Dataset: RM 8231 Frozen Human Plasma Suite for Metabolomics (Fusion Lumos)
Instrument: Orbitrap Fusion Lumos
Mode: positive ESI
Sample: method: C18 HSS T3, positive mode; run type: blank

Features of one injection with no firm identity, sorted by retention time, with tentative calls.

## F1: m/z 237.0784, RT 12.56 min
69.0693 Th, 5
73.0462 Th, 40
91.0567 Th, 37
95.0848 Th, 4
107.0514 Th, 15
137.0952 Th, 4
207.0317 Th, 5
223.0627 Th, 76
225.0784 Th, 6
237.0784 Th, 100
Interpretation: Reads as siloxane background ion. Confidence 0.95.

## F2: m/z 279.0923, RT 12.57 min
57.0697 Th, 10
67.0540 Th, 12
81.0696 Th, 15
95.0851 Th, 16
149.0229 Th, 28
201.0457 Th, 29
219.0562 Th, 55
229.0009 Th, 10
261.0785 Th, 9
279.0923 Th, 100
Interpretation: Tentative composition C18H16OP+.

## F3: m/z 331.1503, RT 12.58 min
56.9644 Th, 6
57.0694 Th, 18 C4H9+
67.0537 Th, 4 C5H7+
69.0693 Th, 4 C5H9+
71.0850 Th, 11 C5H11+
83.0848 Th, 4 C6H11+
84.9592 Th, 5
95.0848 Th, 9 C7H11+
109.1003 Th, 6 C8H13+
331.1501 Th, 100 C17H24NaO5+ precursor
Interpretation: Tentative composition C17H24NaO5+. Confidence 0.79.
Chance of each structure for C17H24O5 [M+Na]+: 0.11 5-hydroxylasiodiplodin, COc1cc(O)cc2c1C(=O)OC(C)CC(O)CCCCC2; 0.03 (3R),(4S)-4-hydroxylasiodiplodin, COc1cc(O)cc2c1C(=O)OC(C)C(O)CCCCCC2; 0.86 none of these

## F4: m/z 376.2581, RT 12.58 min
57.0696 Th, 22 C4H9+ from *C(C)(C)C
126.0544 Th, 1 C6H8NO2+
209.1276 Th, 10 C11H17N2O2+
218.1278 Th, 3 C12H16N3O+
275.1744 Th, 6
292.2008 Th, 11 C18H28O3+•
293.1848 Th, 10
302.1851 Th, 17 C19H26O3+•
358.2474 Th, 2 C21H32N3O2+
376.2580 Th, 100 C21H34N3O3+ precursor
Interpretation: [M+H]+ of C21H33N3O3, probably CC(C)(C)C(=O)Nc1cc(NC(=O)C(C)(C)C)cc(NC(=O)C(C)(C)C)c1. Class: Benzene and substituted derivatives. Confidence 0.75.
Chance of each structure for C21H33N3O3 [M+H]+: 0.75 CC(C)(C)C(=O)Nc1cc(NC(=O)C(C)(C)C)cc(NC(=O)C(C)(C)C)c1; 0.25 none of these

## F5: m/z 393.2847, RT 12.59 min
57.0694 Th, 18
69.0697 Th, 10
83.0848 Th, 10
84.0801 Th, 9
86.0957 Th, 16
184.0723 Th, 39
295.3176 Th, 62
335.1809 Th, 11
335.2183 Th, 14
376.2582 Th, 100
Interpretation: Fragments with one fitting formula: 86.0957 C5H12N+, 84.0801 C5H10N+, 83.0848 C6H11+, 69.0697 C5H9+, 57.0694 C4H9+. Formula: undetermined. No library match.

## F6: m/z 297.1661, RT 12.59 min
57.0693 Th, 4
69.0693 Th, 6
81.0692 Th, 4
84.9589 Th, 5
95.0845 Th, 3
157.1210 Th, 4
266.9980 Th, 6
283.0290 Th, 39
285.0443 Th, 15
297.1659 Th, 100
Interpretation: Tentative composition C14H26NaO5+. This spectrum alone may not be enough to confirm it.

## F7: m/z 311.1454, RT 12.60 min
57.0694 Th, 31 C4H9+
69.0692 Th, 13 C5H9+
81.0692 Th, 8 C6H9+
95.0847 Th, 10 C7H11+
111.0431 Th, 10 C6H7O2+
153.0536 Th, 14 C8H9O3+
191.1057 Th, 11 C12H15O2+
209.1164 Th, 100 C12H17O3+
237.1112 Th, 42 C13H17O4+
311.1456 Th, 66 C14H24NaO6+ precursor
Interpretation: Tentative composition C14H24NaO6+. This spectrum alone may not be enough to confirm it. Confidence 0.76.

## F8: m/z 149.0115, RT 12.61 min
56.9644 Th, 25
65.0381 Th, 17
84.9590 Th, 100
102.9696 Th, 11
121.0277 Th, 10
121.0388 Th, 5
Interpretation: Probably not a sample metabolite as such: calcium adduct ion, CaC3H9O4+. This scan alone may not settle the call. Confidence 0.94.
